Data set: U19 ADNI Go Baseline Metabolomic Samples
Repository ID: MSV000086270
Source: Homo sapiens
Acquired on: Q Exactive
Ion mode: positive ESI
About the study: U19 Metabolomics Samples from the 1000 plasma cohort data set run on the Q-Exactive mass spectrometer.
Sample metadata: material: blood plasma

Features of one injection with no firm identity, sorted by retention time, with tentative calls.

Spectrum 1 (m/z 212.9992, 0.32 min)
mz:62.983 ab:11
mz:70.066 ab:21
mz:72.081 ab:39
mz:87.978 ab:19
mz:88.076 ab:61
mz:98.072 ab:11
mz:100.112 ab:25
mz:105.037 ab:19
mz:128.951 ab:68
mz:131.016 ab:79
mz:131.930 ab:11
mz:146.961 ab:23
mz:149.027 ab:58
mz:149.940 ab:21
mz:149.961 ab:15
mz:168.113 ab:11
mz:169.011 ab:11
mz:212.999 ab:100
Likely iron adduct ion: FeC11H9O+.

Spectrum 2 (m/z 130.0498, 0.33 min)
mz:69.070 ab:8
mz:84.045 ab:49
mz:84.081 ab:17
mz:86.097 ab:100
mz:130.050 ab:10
Composition C5H8NO3+; not identified further. Possibly formed in the source. Much of the strong signal is not assigned to this ion.

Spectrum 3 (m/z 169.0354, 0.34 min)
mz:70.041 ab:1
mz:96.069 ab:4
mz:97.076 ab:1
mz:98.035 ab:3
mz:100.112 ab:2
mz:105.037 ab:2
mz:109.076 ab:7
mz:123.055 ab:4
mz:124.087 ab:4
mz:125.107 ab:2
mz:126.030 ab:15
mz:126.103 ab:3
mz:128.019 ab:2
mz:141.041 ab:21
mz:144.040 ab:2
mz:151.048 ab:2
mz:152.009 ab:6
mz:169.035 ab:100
Likely Uric acid, O=c1[nH]c(=O)c2[nH]c(O)nc2[nH]1 (C5H4N4O3, [M+H]+). Likely class: Imidazopyrimidines.
Candidates for C5H4N4O3 [M+H]+, with the chance of each: 0.84 Uric acid, O=c1[nH]c(=O)c2[nH]c(O)nc2[nH]1 | 0.04 2,4-dihydro-1H-pyrazolo[4,3-d]pyrimidine-3,5,7-trione, O=c1[nH]c(=O)c2[nH][nH]c(=O)c2[nH]1 | 0.12 other

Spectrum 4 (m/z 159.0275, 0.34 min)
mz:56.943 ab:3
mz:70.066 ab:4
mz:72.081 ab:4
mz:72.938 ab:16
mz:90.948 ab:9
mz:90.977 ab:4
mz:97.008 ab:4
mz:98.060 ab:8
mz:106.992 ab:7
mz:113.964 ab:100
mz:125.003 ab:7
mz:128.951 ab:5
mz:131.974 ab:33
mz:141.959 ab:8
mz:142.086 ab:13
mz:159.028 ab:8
Reads as inorganic or metal-containing ion. A better scan would help confirm this.

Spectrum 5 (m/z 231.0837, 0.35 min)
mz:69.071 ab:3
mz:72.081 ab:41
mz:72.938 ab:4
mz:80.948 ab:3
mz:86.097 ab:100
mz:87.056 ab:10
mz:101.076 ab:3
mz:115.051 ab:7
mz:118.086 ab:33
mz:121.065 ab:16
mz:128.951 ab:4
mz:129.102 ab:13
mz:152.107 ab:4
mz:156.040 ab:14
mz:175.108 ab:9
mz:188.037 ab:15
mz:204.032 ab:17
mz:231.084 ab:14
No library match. Formula: undetermined. Fragments with one fitting formula: 121.065 C8H9O+, 115.051 C4H7N2O2+.

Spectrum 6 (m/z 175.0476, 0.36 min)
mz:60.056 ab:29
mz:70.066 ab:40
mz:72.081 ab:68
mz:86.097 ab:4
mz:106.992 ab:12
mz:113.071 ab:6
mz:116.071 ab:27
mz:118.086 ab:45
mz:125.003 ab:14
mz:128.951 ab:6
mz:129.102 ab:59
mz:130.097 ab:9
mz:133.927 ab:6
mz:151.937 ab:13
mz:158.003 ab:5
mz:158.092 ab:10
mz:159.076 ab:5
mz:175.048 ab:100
Composition C7H8N2NaO2+; not identified further. Another ion of the same compound would help confirm this. Much of the strong signal is not assigned to this ion.

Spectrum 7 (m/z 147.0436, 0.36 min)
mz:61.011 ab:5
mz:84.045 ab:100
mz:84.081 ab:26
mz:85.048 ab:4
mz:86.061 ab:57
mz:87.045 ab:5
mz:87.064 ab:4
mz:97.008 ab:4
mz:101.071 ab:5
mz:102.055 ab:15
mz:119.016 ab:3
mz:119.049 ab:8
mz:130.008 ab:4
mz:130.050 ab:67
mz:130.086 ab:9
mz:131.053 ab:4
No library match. Formula: undetermined. Fragments with one fitting formula: 86.061 C4H8NO+, 84.081 C5H10N+, 84.045 C4H6NO+.

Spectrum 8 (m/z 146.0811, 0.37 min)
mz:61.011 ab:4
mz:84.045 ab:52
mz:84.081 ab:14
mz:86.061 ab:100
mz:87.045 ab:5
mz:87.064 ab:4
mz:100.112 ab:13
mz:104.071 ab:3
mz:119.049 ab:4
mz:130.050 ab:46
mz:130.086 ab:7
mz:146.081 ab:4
Likely 4-acetamidobutanoate, CC(=O)NCCCC(=O)O (C6H11NO3, [M+H]+). Likely class: Carboxylic acids and derivatives.
Candidates for C6H11NO3 [M+H]+, with the chance of each: 0.83 4-acetamidobutanoate, CC(=O)NCCCC(=O)O | 0.17 other

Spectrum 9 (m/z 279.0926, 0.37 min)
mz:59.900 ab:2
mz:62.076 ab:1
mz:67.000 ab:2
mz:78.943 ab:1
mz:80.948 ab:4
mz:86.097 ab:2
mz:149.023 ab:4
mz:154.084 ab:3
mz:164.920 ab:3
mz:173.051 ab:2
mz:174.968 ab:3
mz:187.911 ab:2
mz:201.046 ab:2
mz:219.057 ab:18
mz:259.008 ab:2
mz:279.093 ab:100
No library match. Formula: undetermined. Precursor loses C6H6 to 201.046. Fragments with one fitting formula: 86.097 C5H12N+.

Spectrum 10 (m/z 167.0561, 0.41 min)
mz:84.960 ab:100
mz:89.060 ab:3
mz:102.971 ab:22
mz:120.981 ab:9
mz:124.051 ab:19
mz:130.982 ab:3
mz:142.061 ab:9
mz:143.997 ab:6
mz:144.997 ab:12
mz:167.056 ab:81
Likely formula C6H6N4O2 ([M+H]+, ion C6H7N4O2+).

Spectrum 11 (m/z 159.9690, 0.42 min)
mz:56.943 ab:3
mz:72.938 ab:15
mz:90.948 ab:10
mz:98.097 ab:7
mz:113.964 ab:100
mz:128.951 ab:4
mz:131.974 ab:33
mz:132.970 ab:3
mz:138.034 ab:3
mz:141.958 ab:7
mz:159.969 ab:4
Reads as inorganic or metal-containing ion.

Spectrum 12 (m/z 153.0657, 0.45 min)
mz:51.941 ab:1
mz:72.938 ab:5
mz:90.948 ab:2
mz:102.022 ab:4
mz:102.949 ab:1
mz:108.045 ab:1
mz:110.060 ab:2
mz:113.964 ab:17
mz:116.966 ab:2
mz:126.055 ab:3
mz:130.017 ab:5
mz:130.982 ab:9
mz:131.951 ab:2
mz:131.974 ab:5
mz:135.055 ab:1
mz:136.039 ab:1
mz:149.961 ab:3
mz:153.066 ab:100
Composition C7H9N2O2+; not identified further.

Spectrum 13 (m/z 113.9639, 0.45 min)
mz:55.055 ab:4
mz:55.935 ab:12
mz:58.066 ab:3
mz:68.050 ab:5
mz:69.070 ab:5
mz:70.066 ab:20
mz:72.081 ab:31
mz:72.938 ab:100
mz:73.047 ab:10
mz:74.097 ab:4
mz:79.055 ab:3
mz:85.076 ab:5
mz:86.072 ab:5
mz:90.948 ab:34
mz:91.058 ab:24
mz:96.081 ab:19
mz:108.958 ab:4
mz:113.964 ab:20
Likely iron adduct ion: FeC2H4NO+.

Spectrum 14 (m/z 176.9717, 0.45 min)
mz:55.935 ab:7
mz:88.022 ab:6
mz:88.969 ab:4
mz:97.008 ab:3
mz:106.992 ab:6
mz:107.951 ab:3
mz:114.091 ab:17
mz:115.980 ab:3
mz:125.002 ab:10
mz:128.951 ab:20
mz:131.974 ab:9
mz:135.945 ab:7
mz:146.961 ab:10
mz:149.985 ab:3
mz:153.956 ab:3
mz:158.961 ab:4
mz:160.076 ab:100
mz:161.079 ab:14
Likely iron adduct ion: FeC3H7NO4+.

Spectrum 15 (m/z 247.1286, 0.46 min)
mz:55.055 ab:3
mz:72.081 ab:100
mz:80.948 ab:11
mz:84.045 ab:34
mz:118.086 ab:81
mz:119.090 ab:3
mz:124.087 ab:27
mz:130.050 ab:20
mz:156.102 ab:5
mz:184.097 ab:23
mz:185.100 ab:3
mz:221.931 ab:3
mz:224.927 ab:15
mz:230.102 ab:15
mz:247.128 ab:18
[M+H]+ of C10H18N2O5; best candidate, uncertain: gamma-glutamylvaline, CC(C)C(NC(=O)CCC(N)C(=O)O)C(=O)O. Likely class: Carboxylic acids and derivatives.
Candidates for C10H18N2O5 [M+H]+, with the chance of each: 0.69 gamma-glutamylvaline, CC(C)C(NC(=O)CCC(N)C(=O)O)C(=O)O | 0.04 2-amino-5-[[(1S)-1-carboxybutyl]amino]-5-oxopentanoic acid, CCCC(NC(=O)CCC(N)C(=O)O)C(=O)O | 0.27 other
